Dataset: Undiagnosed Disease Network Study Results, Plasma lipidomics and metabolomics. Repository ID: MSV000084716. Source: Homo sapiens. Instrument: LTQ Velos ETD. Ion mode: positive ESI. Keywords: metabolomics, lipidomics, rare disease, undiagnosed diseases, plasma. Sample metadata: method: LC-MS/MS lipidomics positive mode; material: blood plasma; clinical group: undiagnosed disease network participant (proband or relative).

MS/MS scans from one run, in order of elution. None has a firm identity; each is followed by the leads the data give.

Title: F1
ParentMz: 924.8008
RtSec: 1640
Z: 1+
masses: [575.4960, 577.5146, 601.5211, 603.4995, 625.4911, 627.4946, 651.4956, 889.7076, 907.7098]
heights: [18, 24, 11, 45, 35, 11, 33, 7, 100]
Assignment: Best ion formula, uncertain: C59H106NO6+. Some main peaks are unassigned, so the spectrum may be mixed.

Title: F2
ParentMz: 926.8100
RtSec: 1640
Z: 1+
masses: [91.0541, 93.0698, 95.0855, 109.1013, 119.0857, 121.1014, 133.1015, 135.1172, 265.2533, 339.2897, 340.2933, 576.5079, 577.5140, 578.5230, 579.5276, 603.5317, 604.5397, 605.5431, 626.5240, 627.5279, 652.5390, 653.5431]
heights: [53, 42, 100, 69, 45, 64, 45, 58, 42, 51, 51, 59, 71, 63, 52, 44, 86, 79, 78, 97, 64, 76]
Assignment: Ion formula C59H106NO6+; adduct and structure open. The selected precursor is its M+2 isotope peak.

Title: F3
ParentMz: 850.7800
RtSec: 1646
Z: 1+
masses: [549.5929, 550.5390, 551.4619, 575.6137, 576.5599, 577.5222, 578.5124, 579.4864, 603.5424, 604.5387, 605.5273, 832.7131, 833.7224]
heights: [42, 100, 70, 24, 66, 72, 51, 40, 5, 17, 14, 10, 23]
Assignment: Best ion formula, uncertain: C53H102NO6+. The selected precursor is its M+2 isotope peak.

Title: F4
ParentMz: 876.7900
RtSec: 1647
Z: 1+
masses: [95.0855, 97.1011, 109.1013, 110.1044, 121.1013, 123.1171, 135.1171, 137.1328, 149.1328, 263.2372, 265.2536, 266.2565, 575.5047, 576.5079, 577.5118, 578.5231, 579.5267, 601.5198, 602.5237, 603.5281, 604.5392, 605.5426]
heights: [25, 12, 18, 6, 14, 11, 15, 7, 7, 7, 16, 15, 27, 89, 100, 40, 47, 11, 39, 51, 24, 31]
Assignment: Best ion formula, uncertain: C55H104NO6+. The selected precursor is its M+2 isotope peak.

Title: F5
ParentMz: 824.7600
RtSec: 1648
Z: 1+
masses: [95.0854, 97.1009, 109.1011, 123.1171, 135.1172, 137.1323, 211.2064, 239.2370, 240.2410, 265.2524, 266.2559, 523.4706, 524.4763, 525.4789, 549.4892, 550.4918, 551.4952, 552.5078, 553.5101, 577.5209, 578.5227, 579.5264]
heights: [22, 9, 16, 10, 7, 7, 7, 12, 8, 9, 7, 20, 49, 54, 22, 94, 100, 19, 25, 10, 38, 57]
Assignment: Best ion formula, uncertain: C51H100NO6+. The selected precursor is its M+2 isotope peak.

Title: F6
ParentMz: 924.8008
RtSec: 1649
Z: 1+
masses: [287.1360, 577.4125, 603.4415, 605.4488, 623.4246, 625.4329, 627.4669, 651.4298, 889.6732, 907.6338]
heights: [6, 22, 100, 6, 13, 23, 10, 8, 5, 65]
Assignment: Best ion formula, uncertain: C59H106NO6+. Some main peaks are unassigned, so the spectrum may be mixed.

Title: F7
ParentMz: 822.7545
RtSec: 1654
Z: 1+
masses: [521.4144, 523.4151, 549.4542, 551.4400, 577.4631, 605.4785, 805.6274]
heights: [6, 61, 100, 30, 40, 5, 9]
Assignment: Ion formula C51H100NO6+; adduct and structure open. This scan alone may not settle the call. Some main peaks are unassigned, so the spectrum may be mixed.

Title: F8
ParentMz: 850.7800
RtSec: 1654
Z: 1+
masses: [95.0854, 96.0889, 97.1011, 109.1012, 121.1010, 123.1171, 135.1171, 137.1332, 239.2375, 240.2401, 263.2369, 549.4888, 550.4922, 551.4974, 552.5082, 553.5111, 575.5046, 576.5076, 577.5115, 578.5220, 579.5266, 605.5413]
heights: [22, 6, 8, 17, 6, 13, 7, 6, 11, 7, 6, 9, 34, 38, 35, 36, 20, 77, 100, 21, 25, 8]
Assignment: Ion formula C53H102NO6+; adduct and structure open. The selected precursor is its M+2 isotope peak.

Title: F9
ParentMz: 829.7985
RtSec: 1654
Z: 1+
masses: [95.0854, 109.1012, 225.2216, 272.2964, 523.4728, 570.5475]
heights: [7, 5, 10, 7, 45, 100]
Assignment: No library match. No confident formula. Small ions: 109.1012 C8H13+, 95.0854 C7H11+.

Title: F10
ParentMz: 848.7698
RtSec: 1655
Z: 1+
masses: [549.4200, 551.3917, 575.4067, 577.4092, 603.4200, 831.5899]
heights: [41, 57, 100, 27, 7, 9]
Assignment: Best ion formula, uncertain: C53H102NO6+. This scan alone may not settle the call. Some main peaks are unassigned, so the spectrum may be mixed.

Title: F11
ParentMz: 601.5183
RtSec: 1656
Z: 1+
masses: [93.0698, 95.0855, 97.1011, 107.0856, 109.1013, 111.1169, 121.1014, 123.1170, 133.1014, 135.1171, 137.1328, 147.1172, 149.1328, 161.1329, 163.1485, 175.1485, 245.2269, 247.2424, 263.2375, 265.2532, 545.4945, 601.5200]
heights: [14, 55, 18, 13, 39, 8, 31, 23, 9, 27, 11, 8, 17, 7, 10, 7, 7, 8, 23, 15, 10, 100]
annotation: ["C7H9+", "C7H11+", "C7H13+", "C8H11+", "C8H13+", "C8H15+", "C9H13+", "C9H15+", "C10H13+", "C10H15+", "C10H17+", "C11H15+", "C11H17+", "C12H17+", "C12H19+", "C13H19+", "C18H29+", "C18H31+", "C18H31O+", "C18H33O+", "C36H65O3+ loss of C3H4O", "C39H69O4+ (precursor)"]
Assignment: Best ion formula, uncertain: C39H69O4+.

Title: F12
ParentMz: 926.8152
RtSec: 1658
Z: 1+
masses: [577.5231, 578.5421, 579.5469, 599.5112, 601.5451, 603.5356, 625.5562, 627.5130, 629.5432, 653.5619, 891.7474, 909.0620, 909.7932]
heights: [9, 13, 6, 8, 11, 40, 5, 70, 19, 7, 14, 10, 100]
annotation: [null, "C41H70O+•", null, null, "C39H71NO3+•", "C39H71O4+", "C42H73O3+", null, null, null, null, null, "C59H105O6+ loss of NH3"]
Assignment: Likely formula C59H104O6 ([M+NH4]+, ion C59H108NO6+). This scan alone may not settle the call.

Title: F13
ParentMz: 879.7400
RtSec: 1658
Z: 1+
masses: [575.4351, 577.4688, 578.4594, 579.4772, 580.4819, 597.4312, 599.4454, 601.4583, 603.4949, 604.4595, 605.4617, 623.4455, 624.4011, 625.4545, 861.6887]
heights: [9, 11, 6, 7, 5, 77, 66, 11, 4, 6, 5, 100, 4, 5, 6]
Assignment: Ion formula C55H100NaO6+; adduct and structure open. This scan alone may not settle the call. Some main peaks are unassigned, so the spectrum may be mixed.

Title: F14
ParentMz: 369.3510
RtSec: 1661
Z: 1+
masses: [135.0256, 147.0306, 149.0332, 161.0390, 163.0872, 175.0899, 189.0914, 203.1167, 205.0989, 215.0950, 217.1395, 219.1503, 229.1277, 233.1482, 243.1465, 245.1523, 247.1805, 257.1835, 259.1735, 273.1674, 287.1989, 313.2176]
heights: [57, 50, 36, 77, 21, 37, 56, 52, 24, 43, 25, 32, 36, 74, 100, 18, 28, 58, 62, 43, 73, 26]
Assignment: Ion formula C27H45+; adduct and structure open. This scan alone may not settle the call. Some main peaks are unassigned, so the spectrum may be mixed.

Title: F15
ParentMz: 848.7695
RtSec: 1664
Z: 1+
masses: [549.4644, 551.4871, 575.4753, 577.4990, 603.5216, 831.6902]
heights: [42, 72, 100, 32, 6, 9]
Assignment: Ion formula C53H102NO6+; adduct and structure open. This scan alone may not settle the call. Some main peaks are unassigned, so the spectrum may be mixed.

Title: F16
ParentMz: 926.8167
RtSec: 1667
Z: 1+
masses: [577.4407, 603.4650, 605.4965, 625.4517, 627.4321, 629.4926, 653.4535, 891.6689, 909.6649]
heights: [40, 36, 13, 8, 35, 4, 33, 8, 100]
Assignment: Best ion formula, uncertain: C59H108NO6+. This scan alone may not settle the call. Some main peaks are unassigned, so the spectrum may be mixed.

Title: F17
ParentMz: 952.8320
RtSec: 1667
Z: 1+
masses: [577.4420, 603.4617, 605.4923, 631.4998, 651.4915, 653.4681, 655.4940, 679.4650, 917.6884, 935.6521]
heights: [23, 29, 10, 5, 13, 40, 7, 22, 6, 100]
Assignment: Best ion formula, uncertain: C61H110NO6+. This scan alone may not settle the call. Some main peaks are unassigned, so the spectrum may be mixed.

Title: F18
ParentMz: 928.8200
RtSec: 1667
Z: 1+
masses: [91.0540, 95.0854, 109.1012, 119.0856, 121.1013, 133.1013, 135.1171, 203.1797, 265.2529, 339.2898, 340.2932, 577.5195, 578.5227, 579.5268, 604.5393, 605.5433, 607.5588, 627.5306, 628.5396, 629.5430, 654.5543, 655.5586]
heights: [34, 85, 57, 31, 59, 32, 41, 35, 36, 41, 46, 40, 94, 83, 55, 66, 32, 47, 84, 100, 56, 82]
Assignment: Ion formula C59H108NO6+; adduct and structure open. The selected precursor is its M+2 isotope peak.

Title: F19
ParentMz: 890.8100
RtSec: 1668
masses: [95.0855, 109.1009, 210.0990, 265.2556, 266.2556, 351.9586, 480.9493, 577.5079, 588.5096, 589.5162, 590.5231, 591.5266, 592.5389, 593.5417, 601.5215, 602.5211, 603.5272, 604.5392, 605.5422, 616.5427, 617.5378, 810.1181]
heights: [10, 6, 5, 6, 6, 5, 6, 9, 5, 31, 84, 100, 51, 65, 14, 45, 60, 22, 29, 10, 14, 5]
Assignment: Ion formula C56H106NO6+; adduct and structure open. The selected precursor is its M+2 isotope peak.

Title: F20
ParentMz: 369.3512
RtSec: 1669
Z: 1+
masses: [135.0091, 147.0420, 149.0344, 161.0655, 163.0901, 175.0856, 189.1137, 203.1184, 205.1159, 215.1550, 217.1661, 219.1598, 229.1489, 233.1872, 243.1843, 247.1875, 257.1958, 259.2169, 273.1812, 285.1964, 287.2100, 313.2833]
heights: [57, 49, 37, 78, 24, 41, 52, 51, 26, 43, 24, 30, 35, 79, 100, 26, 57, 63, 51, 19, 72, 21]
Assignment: Ion formula C27H45+; adduct and structure open. This scan alone may not settle the call. Some main peaks are unassigned, so the spectrum may be mixed.

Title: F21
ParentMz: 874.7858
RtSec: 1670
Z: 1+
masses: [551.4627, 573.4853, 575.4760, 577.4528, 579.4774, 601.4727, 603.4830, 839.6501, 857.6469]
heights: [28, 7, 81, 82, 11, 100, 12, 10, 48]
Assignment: Ion formula C55H104NO6+; adduct and structure open. This scan alone may not settle the call. Some main peaks are unassigned, so the spectrum may be mixed.

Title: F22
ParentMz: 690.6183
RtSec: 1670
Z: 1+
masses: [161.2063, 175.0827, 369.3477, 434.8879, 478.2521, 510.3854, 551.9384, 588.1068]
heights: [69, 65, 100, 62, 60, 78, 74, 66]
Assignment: Best ion formula, uncertain: C47H80NO2+.
